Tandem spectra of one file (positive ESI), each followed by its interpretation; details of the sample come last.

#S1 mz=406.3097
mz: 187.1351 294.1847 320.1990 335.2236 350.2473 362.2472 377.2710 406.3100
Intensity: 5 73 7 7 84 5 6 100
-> Likely formula C28H39NO ([M+H]+, ion C28H40NO+). Estimated probability 0.72. Elutes at 21.9 min.
Annotated peaks: m/z 294.1847 C20H24NO+; m/z 350.2473 C24H32NO+ (loss of C4H8); m/z 362.2472 C25H32NO+ (loss of C3H8)

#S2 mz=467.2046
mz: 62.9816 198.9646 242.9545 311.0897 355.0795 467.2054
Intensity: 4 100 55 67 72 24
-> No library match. Ranked ion formulas (unconfirmed): C21H32N4O6P+ (84% of fragment height). Elutes at 21.3 min.

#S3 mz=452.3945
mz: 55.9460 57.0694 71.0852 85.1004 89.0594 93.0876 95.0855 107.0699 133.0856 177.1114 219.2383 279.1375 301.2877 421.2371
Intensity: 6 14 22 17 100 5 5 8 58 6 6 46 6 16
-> Tentative composition C24H54NO6+. Estimated probability 0.62. Elutes at 21.2 min.
Possible structures for C24H50O6 [M+NH4]+ (probability): CCCCCCCCCCCCCCOCCOCCOCCOCCOCCO: 26%; other: 74%
Annotated peaks: m/z 57.0694 C4H9+; m/z 71.0852 C5H11+; m/z 85.1004 C6H13+; m/z 95.0855 C7H11+; m/z 107.0699 C4H11O3+

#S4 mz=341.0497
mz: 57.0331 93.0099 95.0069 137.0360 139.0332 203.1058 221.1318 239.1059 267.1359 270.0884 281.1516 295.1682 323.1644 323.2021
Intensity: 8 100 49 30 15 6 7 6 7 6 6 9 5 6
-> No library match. Formula: undetermined. Fragments with one fitting formula: 57.0331 C3H5O+. Elutes at 9.8 min.

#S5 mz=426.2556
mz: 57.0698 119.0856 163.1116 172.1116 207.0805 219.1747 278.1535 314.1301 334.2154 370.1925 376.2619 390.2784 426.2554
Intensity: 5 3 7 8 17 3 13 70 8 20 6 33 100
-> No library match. Ranked ion formulas (unconfirmed): C27H37ClNO+ (93% of fragment height). Losses from the precursor: HCl to 390.2784, C4H8 to 370.1925. Fragments with one fitting formula: 172.1116 C12H14N+, 163.1116 C11H15O+, 57.0698 C4H9+. Elutes at 22.1 min.

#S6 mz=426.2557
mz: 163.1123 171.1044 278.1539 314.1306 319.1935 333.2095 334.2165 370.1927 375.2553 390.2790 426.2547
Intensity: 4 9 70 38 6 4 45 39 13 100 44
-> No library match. Ranked ion formulas (unconfirmed): C27H37ClNO+ (87% of fragment height). Losses from the precursor: HCl to 390.2790, C4H8 to 370.1927. Elutes at 21.3 min.

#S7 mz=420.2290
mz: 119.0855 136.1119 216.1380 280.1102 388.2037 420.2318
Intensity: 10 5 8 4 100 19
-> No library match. Ranked ion formulas (unconfirmed): C23H35NO4P+ (93% of fragment height). Losses from the precursor: CH4O to 388.2037. Fragments with one fitting formula: 119.0855 C9H11+. Elutes at 9.7 min.

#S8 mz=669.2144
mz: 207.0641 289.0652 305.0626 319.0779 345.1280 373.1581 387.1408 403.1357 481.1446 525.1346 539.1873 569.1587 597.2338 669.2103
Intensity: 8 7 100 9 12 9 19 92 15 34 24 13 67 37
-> Tentative composition C32H38NaO14+. Estimated probability 0.58. Elutes at 18.1 min.
Annotated peaks: m/z 207.0641 C11H11O4+; m/z 305.0626 C13H14NaO7+; m/z 319.0779 C14H16NaO7+; m/z 345.1280 C26H17O+; m/z 387.1408 C19H24NaO7+; m/z 403.1357 C19H24NaO8+; m/z 481.1446 C24H26NaO9+; m/z 525.1346 C25H26NaO11+; m/z 539.1873 C27H32NaO10+; m/z 669.2103 precursor

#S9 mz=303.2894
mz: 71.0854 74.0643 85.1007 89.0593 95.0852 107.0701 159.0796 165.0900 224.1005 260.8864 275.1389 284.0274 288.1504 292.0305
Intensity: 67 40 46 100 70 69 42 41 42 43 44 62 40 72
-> Tentative composition C18H39O3+. This scan alone may not settle the call. Elutes at 21.0 min.

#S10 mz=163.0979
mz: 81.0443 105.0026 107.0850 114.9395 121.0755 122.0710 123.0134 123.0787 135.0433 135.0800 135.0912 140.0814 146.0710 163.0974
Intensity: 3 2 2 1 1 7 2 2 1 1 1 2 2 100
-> Tentative composition C8H11N4+. Estimated probability 0.83. Elutes at 0.8 min.
Annotated peaks: m/z 81.0443 C4H5N2+ (loss of C4H6N2); m/z 121.0755 C7H9N2+ (loss of CH2N2); m/z 122.0710 C6H8N3+ (loss of C2H3N); m/z 123.0787 C6H9N3+•; m/z 146.0710 C8H8N3+ (loss of NH3); m/z 163.0974 precursor

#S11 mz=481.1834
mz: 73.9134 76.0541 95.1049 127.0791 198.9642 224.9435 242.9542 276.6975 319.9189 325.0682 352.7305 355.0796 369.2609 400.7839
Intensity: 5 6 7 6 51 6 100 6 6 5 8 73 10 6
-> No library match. Ranked ion formulas (unconfirmed): C22H34KO9+ (55% of fragment height). Elutes at 22.8 min.

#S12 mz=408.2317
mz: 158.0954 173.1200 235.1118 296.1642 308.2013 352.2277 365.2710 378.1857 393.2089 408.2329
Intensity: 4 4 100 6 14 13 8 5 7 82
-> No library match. Ranked ion formulas (unconfirmed): C29H30NO+ (50% of fragment height). The first would be C29H29NO as [M+H]+. Assuming C29H30NO+: peaks explained: 378.1857 C27H24NO+, 308.2013 C21H26NO+, 235.1118 C17H15O+, 158.0954 C11H12N+. Elutes at 20.6 min.

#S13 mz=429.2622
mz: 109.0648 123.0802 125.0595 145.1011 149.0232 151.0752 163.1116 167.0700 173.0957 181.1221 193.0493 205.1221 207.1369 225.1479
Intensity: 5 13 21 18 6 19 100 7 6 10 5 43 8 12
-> Tentative composition C26H37O5+. Estimated probability 0.65. Elutes at 13.6 min.
Annotated peaks: m/z 109.0648 C7H9O+; m/z 123.0802 C8H11O+; m/z 125.0595 C7H9O2+; m/z 145.1011 C11H13+; m/z 149.0232 C8H5O3+; m/z 151.0752 C9H11O2+; m/z 163.1116 C11H15O+; m/z 167.0700 C9H11O3+; m/z 173.0957 C12H13O+; m/z 181.1221 C11H17O2+; m/z 193.0493 C10H9O4+; m/z 205.1221 C13H17O2+; m/z 207.1369 C13H19O2+; m/z 225.1479 C13H21O3+

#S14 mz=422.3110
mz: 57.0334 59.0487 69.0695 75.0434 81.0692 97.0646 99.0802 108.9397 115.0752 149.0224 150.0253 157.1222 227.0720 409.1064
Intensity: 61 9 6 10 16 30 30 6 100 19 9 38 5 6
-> Likely formula C21H40O7 ([M+NH4]+, ion C21H44NO7+). Estimated probability 0.90. Elutes at 16.0 min.
Annotated peaks: m/z 57.0334 C3H5O+; m/z 59.0487 C3H7O+; m/z 69.0695 C5H9+; m/z 75.0434 C3H7O2+; m/z 81.0692 C6H9+; m/z 97.0646 C6H9O+; m/z 99.0802 C6H11O+; m/z 115.0752 C6H11O2+; m/z 149.0224 C8H5O3+; m/z 157.1222 C9H17O2+

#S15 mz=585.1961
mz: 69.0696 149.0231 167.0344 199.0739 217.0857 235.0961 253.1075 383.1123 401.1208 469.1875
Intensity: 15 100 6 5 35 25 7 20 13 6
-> Likely formula C30H32O12 ([M+H]+, ion C30H33O12+). Likely class: Carboxylic acids and derivatives. Estimated probability 0.84. Elutes at 17.7 min.
Annotated peaks: m/z 69.0696 C5H9+; m/z 149.0231 C8H5O3+; m/z 167.0344 C8H7O4+; m/z 217.0857 C13H13O3+; m/z 235.0961 C13H15O4+; m/z 253.1075 C13H17O5+; m/z 383.1123 C21H19O7+

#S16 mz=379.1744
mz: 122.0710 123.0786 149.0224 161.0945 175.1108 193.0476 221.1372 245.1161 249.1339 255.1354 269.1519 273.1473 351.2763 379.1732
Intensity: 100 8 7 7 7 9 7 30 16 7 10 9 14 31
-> Composition C20H27O7+; not identified further. This scan alone may not settle the call. Elutes at 10.7 min.

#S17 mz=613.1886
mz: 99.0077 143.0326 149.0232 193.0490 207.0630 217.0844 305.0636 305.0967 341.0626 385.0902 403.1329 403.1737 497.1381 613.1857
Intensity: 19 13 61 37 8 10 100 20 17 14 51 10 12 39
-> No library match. Formula: undetermined. Fragments with one fitting formula: 99.0077 C4H3O3+. Elutes at 16.1 min.

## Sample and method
Source given for the study: environmental samples
Acquired on: Q Exactive
Preparation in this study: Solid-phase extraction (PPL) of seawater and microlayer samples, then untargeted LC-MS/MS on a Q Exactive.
Extract: solid-phase extraction (PPL)
Material: dissolved organic matter
Setting: seaspray mesocosm
Project: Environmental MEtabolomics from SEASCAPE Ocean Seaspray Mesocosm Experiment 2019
